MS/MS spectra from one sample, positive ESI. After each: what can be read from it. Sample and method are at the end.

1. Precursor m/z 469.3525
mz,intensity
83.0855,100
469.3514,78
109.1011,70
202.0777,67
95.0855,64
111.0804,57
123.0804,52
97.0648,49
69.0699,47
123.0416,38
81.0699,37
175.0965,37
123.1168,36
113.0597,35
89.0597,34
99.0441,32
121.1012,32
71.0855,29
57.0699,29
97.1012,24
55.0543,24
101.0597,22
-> Tentative composition C27H49O6+. A better scan would help confirm this. Confidence 0.87. Observed at 10.5 min.
Annotated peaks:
- 55.0543 C4H7+
- 57.0699 C4H9+
- 69.0699 C5H9+
- 71.0855 C5H11+
- 81.0699 C6H9+
- 83.0855 C6H11+
- 95.0855 C7H11+
- 97.0648 C6H9O+
- 97.1012 C7H13+
- 99.0441 C5H7O2+
- 101.0597 C5H9O2+
- 109.1011 C8H13+
- 111.0804 C7H11O+
- 113.0597 C6H9O2+
- 123.1168 C9H15+
- 175.0965 C8H15O4+
- 469.3514 C27H49O6+ precursor

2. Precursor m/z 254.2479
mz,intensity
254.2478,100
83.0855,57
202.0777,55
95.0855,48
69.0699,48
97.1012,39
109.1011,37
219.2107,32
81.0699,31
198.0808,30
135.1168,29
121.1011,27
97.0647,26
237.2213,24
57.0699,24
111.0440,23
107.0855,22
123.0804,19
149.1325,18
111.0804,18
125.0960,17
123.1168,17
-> Likely formula C16H31NO ([M+H]+, ion C16H32NO+). Confidence 0.82. Observed at 10.6 min.
Annotated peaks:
- 57.0699 C4H9+
- 69.0699 C5H9+
- 81.0699 C6H9+
- 83.0855 C6H11+
- 95.0855 C7H11+
- 97.0647 C6H9O+
- 97.1012 C7H13+
- 107.0855 C8H11+
- 109.1011 C8H13+
- 111.0804 C7H11O+
- 123.1168 C9H15+
- 125.0960 C8H13O+
- 135.1168 C10H15+
- 219.2107 C16H27+ (loss of H2O + NH3)
- 237.2213 C16H29O+ (loss of NH3)
- 254.2478 C16H32NO+ precursor

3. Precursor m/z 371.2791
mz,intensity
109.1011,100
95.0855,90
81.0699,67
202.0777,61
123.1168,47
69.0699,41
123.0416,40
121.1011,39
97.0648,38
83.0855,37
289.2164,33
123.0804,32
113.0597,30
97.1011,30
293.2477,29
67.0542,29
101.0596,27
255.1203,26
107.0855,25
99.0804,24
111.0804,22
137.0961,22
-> Likely formula C21H38O5 ([M+H]+, ion C21H39O5+). Class: Fatty Acyls. Confidence 0.82. Observed at 10.6 min.
Annotated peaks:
- 67.0542 C5H7+
- 69.0699 C5H9+
- 81.0699 C6H9+
- 83.0855 C6H11+
- 95.0855 C7H11+
- 97.0648 C6H9O+
- 97.1011 C7H13+
- 99.0804 C6H11O+
- 101.0596 C5H9O2+
- 107.0855 C8H11+
- 109.1011 C8H13+
- 111.0804 C7H11O+
- 113.0597 C6H9O2+
- 123.1168 C9H15+
- 289.2164 C19H29O2+ (loss of C2H10O3)
- 293.2477 C19H33O2+ (loss of C2H6O3)

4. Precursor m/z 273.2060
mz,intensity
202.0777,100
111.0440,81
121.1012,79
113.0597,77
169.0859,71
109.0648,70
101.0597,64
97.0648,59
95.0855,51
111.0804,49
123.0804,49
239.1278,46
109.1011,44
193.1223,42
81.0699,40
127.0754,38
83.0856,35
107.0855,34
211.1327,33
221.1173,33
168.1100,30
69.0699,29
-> Likely formula C15H28O4 ([M+H]+, ion C15H29O4+). Confidence 0.89. Observed at 10.7 min.
Annotated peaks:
- 69.0699 C5H9+
- 81.0699 C6H9+
- 83.0856 C6H11+
- 95.0855 C7H11+
- 97.0648 C6H9O+
- 101.0597 C5H9O2+
- 107.0855 C8H11+
- 109.0648 C7H9O+
- 109.1011 C8H13+
- 111.0440 C6H7O2+
- 111.0804 C7H11O+
- 113.0597 C6H9O2+
- 127.0754 C7H11O2+
- 193.1223 C12H17O2+ (loss of C3H12O2)
- 211.1327 C12H19O3+ (loss of C3H10O)

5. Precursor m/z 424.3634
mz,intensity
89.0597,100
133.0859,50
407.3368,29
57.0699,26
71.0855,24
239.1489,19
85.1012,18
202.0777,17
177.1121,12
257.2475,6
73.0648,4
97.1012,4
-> [M+NH4]+ of C22H46O6; probably Laureth-5, CCCCCCCCCCCCOCCOCCOCCOCCOCCO or a near isomer. Class: Organooxygen compounds. Confidence 0.79. Observed at 10.7 min.
Annotated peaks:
- 57.0699 C4H9+
- 71.0855 C5H11+
- 73.0648 C4H9O+
- 85.1012 C6H13+
- 97.1012 C7H13+
- 239.1489 C10H23O6+
- 407.3368 C22H47O6+ (loss of NH3)
Possible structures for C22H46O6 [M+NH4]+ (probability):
- Laureth-5, CCCCCCCCCCCCOCCOCCOCCOCCOCCO, p=79%
- something else, p=21%

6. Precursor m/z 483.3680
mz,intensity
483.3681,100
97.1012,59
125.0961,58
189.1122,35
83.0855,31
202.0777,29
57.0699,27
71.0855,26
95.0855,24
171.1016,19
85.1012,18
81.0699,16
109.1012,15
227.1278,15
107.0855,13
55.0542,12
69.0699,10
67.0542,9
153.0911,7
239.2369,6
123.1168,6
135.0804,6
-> Tentative formulas, best first: C28H51O6+ (100% of fragment height). The first would be C28H50O6 as [M+H]+. Under C28H51O6+: fragment formulas: 239.2369 C16H31O+, 227.1278 C12H19O4+, 189.1122 C9H17O4+, 171.1016 C9H15O3+, 153.0911 C9H13O2+, 135.0804 C9H11O+, 125.0961 C8H13O+, 123.1168 C9H15+, 109.1012 C8H13+, 107.0855 C8H11+, 97.1012 C7H13+, 95.0855 C7H11+, 85.1012 C6H13+, 83.0855 C6H11+, 81.0699 C6H9+, 71.0855 C5H11+, 69.0699 C5H9+, 67.0542 C5H7+, 57.0699 C4H9+, 55.0542 C4H7+. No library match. Observed at 10.7 min.

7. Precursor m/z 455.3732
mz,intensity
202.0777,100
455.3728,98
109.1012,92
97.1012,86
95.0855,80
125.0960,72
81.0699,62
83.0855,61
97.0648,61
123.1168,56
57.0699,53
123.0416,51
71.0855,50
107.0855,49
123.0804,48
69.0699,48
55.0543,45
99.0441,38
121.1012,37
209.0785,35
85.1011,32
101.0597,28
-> Likely formula C27H50O5 ([M+H]+, ion C27H51O5+). Confidence 0.74. Observed at 10.8 min.
Annotated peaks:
- 55.0543 C4H7+
- 57.0699 C4H9+
- 69.0699 C5H9+
- 71.0855 C5H11+
- 81.0699 C6H9+
- 83.0855 C6H11+
- 85.1011 C6H13+
- 95.0855 C7H11+
- 97.0648 C6H9O+
- 97.1012 C7H13+
- 99.0441 C5H7O2+
- 101.0597 C5H9O2+
- 107.0855 C8H11+
- 109.1012 C8H13+
- 123.1168 C9H15+
- 125.0960 C8H13O+
- 455.3728 C27H51O5+ precursor

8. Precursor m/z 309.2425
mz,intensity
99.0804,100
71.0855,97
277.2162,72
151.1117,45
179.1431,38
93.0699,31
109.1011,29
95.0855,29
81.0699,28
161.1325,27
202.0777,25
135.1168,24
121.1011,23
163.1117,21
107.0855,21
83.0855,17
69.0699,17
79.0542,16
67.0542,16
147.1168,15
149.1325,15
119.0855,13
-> A weak lead: FA 18:3;O methyl ester, C19H32O3, [M+H]+. Confidence 0.63. Observed at 10.8 min.
Annotated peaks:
- 67.0542 C5H7+
- 69.0699 C5H9+
- 71.0855 C5H11+
- 79.0542 C6H7+
- 81.0699 C6H9+
- 83.0855 C6H11+
- 93.0699 C7H9+
- 95.0855 C7H11+
- 99.0804 C6H11O+
- 107.0855 C8H11+
- 109.1011 C8H13+
- 119.0855 C9H11+
- 135.1168 C10H15+
- 147.1168 C11H15+
- 149.1325 C11H17+
- 151.1117 C10H15O+
- 161.1325 C12H17+
- 163.1117 C11H15O+
- 179.1431 C12H19O+
- 277.2162 C18H29O2+ (loss of CH4O)

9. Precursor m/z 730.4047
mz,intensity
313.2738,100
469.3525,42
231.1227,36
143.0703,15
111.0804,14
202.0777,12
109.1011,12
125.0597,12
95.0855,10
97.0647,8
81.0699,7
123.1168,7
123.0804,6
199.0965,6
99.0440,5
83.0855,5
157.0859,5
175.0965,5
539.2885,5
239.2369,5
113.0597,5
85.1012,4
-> Small ions: 157.0859 C8H13O3+, 143.0703 C7H11O3+, 125.0597 C7H9O2+, 123.1168 C9H15+, 111.0804 C7H11O+, 109.1011 C8H13+, 99.0440 C5H7O2+, 97.0647 C6H9O+, 95.0855 C7H11+, 83.0855 C6H11+, 81.0699 C6H9+. No confident formula. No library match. Observed at 10.9 min.

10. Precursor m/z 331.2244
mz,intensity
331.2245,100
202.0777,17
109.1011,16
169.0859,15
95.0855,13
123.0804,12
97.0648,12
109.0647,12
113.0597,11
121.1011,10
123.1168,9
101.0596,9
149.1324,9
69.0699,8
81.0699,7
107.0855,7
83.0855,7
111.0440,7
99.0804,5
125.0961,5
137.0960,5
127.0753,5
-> Tentative composition C19H32NaO3+. Another ion of the same compound would help confirm this. Confidence 0.84. Observed at 10.9 min.
Annotated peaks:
- 69.0699 C5H9+
- 81.0699 C6H9+
- 83.0855 C6H11+
- 95.0855 C7H11+
- 97.0648 C6H9O+
- 99.0804 C6H11O+
- 101.0596 C5H9O2+
- 107.0855 C8H11+
- 109.0647 C7H9O+
- 109.1011 C8H13+
- 111.0440 C6H7O2+
- 113.0597 C6H9O2+
- 123.1168 C9H15+
- 125.0961 C8H13O+
- 127.0753 C7H11O2+
- 149.1324 C11H17+
- 169.0859 C9H13O3+
- 331.2245 C19H32NaO3+ precursor

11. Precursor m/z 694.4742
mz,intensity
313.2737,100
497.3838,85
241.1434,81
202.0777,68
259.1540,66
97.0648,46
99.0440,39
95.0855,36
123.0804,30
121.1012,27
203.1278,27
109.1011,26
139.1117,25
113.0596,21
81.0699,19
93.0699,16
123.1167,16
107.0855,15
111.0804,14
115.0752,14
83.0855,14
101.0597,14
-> Small ions: 139.1117 C9H15O+, 123.1167 C9H15+, 115.0752 C6H11O2+, 113.0596 C6H9O2+, 111.0804 C7H11O+, 109.1011 C8H13+, 107.0855 C8H11+, 101.0597 C5H9O2+, 99.0440 C5H7O2+, 97.0648 C6H9O+, 95.0855 C7H11+, 93.0699 C7H9+, 83.0855 C6H11+, 81.0699 C6H9+. Tentative formulas, best first: C35H68NO12+ (100% of fragment height). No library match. Observed at 10.9 min.

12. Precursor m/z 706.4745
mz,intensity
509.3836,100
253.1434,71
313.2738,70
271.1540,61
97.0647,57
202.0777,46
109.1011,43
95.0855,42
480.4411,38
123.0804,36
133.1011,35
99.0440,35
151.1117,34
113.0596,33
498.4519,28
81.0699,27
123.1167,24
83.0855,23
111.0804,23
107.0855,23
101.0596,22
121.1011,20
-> Small ions: 151.1117 C10H15O+, 133.1011 C10H13+, 123.1167 C9H15+, 113.0596 C6H9O2+, 111.0804 C7H11O+, 109.1011 C8H13+, 107.0855 C8H11+, 101.0596 C5H9O2+, 99.0440 C5H7O2+, 97.0647 C6H9O+, 95.0855 C7H11+, 83.0855 C6H11+, 81.0699 C6H9+. Tentative formulas, best first: C36H68NO12+ (100% of fragment height). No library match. Observed at 10.9 min.

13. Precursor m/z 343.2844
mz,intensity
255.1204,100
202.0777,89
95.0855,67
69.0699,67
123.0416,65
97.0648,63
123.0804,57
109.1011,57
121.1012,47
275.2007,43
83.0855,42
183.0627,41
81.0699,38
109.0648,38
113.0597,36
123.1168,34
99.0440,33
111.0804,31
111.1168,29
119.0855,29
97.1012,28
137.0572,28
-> Likely formula C20H38O4 ([M+H]+, ion C20H39O4+). A better scan would help confirm this. Confidence 0.81. Observed at 11.0 min.
Annotated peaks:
- 69.0699 C5H9+
- 81.0699 C6H9+
- 83.0855 C6H11+
- 95.0855 C7H11+
- 97.0648 C6H9O+
- 97.1012 C7H13+
- 99.0440 C5H7O2+
- 109.0648 C7H9O+
- 109.1011 C8H13+
- 111.0804 C7H11O+
- 111.1168 C8H15+
- 113.0597 C6H9O2+
- 119.0855 C9H11+
- 123.1168 C9H15+

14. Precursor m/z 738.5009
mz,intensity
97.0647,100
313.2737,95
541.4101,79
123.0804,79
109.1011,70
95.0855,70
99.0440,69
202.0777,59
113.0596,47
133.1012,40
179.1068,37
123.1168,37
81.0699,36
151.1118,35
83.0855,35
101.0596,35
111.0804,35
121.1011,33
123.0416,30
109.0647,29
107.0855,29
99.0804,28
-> Small ions: 151.1118 C10H15O+, 133.1012 C10H13+, 123.1168 C9H15+, 113.0596 C6H9O2+, 111.0804 C7H11O+, 109.1011 C8H13+, 109.0647 C7H9O+, 107.0855 C8H11+, 101.0596 C5H9O2+, 99.0804 C6H11O+, 99.0440 C5H7O2+, 97.0647 C6H9O+, 95.0855 C7H11+, 83.0855 C6H11+, 81.0699 C6H9+. Tentative formulas, best first: C37H72NO13+ (96% of fragment height). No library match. Observed at 11.0 min.

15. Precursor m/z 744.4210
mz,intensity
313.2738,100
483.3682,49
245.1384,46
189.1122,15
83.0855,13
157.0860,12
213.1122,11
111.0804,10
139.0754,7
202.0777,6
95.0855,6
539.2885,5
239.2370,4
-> Likely formula C34H62O14S ([M+NH4]+, ion C34H66NO14S+). Confidence 0.82. Observed at 11.0 min.
Annotated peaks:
- 83.0855 C6H11+
- 95.0855 C7H11+
- 111.0804 C7H11O+
- 139.0754 C8H11O2+
- 157.0860 C8H13O3+
- 189.1122 C9H17O4+
- 213.1122 C11H17O4+
- 239.2370 C16H31O+
- 245.1384 C12H21O5+
- 313.2738 C19H37O3+
- 483.3682 C28H51O6+
- 539.2885 C25H47O10S+

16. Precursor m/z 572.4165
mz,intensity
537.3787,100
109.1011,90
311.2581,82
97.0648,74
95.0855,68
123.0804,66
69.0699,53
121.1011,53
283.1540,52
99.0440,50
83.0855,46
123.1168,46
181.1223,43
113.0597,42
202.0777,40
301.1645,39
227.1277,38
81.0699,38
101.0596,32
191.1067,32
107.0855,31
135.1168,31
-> Tentative composition C31H58NO8+. Observed at 11.0 min.
Annotated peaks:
- 69.0699 C5H9+
- 81.0699 C6H9+
- 83.0855 C6H11+
- 95.0855 C7H11+
- 97.0648 C6H9O+
- 99.0440 C5H7O2+
- 101.0596 C5H9O2+
- 107.0855 C8H11+
- 109.1011 C8H13+
- 113.0597 C6H9O2+
- 123.1168 C9H15+
- 135.1168 C10H15+
- 181.1223 C11H17O2+
- 191.1067 C12H15O2+
- 227.1277 C12H19O4+
- 283.1540 C15H23O5+
- 301.1645 C15H25O6+
- 311.2581 C19H35O3+
- 537.3787 C31H53O7+ (loss of H2O + NH3)

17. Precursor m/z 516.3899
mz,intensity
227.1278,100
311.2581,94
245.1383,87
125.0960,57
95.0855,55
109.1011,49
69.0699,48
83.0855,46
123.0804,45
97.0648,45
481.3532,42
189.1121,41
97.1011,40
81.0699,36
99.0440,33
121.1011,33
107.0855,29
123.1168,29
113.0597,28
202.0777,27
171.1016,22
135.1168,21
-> Tentative composition C28H54NO7+. Observed at 11.0 min.
Annotated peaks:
- 69.0699 C5H9+
- 81.0699 C6H9+
- 83.0855 C6H11+
- 95.0855 C7H11+
- 97.0648 C6H9O+
- 97.1011 C7H13+
- 99.0440 C5H7O2+
- 107.0855 C8H11+
- 109.1011 C8H13+
- 113.0597 C6H9O2+
- 123.1168 C9H15+
- 125.0960 C8H13O+
- 135.1168 C10H15+
- 171.1016 C9H15O3+
- 189.1121 C9H17O4+
- 227.1278 C12H19O4+
- 245.1383 C12H21O5+
- 311.2581 C19H35O3+
- 481.3532 C28H49O6+ (loss of H2O + NH3)

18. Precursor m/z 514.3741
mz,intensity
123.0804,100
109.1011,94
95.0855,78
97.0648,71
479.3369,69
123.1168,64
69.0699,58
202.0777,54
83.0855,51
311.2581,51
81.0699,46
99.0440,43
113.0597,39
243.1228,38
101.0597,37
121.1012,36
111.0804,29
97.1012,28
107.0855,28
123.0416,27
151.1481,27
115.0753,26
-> Tentative composition C28H52NO7+. Observed at 11.1 min.
Annotated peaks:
- 69.0699 C5H9+
- 81.0699 C6H9+
- 83.0855 C6H11+
- 95.0855 C7H11+
- 97.0648 C6H9O+
- 97.1012 C7H13+
- 99.0440 C5H7O2+
- 101.0597 C5H9O2+
- 107.0855 C8H11+
- 109.1011 C8H13+
- 111.0804 C7H11O+
- 113.0597 C6H9O2+
- 115.0753 C6H11O2+
- 123.1168 C9H15+
- 151.1481 C11H19+
- 243.1228 C12H19O5+
- 311.2581 C19H35O3+
- 479.3369 C28H47O6+ (loss of H2O + NH3)

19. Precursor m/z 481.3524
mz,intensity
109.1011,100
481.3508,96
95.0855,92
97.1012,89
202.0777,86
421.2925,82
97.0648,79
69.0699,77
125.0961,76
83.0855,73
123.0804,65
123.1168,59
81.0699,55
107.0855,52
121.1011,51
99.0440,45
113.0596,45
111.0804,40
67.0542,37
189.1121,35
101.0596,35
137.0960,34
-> Small ions: 125.0961 C8H13O+, 123.1168 C9H15+, 113.0596 C6H9O2+, 111.0804 C7H11O+, 109.1011 C8H13+, 107.0855 C8H11+, 101.0596 C5H9O2+, 99.0440 C5H7O2+, 97.1012 C7H13+, 97.0648 C6H9O+, 95.0855 C7H11+, 83.0855 C6H11+, 81.0699 C6H9+, 69.0699 C5H9+, 67.0542 C5H7+. No confident formula. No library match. Observed at 11.1 min.

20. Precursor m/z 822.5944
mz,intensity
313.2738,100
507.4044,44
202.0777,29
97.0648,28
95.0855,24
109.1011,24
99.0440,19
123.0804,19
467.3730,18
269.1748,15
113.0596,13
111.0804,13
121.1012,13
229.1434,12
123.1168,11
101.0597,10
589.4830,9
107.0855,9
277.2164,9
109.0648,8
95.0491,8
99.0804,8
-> Likely formula C43H80O13 ([M+NH4]+, ion C43H84NO13+). Confidence 0.71. Observed at 11.1 min.
Annotated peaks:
- 95.0491 C6H7O+
- 95.0855 C7H11+
- 97.0648 C6H9O+
- 99.0440 C5H7O2+
- 99.0804 C6H11O+
- 101.0597 C5H9O2+
- 107.0855 C8H11+
- 109.0648 C7H9O+
- 109.1011 C8H13+
- 111.0804 C7H11O+
- 113.0596 C6H9O2+
- 123.1168 C9H15+
- 229.1434 C12H21O4+
- 269.1748 C15H25O4+
- 277.2164 C18H29O2+
- 313.2738 C19H37O3+
- 467.3730 C28H51O5+

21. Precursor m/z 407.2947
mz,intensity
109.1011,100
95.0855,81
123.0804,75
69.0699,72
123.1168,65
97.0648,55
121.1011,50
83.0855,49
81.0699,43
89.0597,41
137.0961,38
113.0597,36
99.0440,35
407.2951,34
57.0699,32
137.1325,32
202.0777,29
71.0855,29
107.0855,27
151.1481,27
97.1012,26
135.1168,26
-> Small ions: 151.1481 C11H19+, 137.1325 C10H17+, 135.1168 C10H15+, 123.1168 C9H15+, 113.0597 C6H9O2+, 109.1011 C8H13+, 107.0855 C8H11+, 99.0440 C5H7O2+, 97.1012 C7H13+, 97.0648 C6H9O+, 95.0855 C7H11+, 89.0597 C4H9O2+, 83.0855 C6H11+, 81.0699 C6H9+, 71.0855 C5H11+, 69.0699 C5H9+, 57.0699 C4H9+. No confident formula. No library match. Observed at 11.1 min.

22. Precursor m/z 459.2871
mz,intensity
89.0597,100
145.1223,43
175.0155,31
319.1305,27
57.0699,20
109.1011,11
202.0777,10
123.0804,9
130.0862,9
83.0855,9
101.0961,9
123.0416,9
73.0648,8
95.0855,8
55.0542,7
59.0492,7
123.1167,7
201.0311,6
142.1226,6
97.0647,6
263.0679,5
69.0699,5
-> Tentative formulas, best first: C24H44O6P+ (89% of fragment height). The first would be C24H43O6P as [M+H]+. Under C24H44O6P+: peaks explained: 319.1305 C14H24O6P+, 263.0679 C10H16O6P+, 201.0311 C8H10O4P+, 175.0155 C6H8O4P+, 145.1223 C8H17O2+, 123.1167 C9H15+, 109.1011 C8H13+, 101.0961 C6H13O+, 97.0647 C6H9O+, 95.0855 C7H11+, 83.0855 C6H11+, 73.0648 C4H9O+, 69.0699 C5H9+, 59.0492 C3H7O+, 57.0699 C4H9+, 55.0542 C4H7+. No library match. Observed at 11.2 min.

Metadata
Acquired on: Orbitrap Exploris 120
Preparation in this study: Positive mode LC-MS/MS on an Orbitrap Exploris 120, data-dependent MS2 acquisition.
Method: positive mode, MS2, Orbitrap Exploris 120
Material: algal extract mixed with marine dissolved organic matter
Title: DOM Interlab LCMS Study - Lab 19
Repository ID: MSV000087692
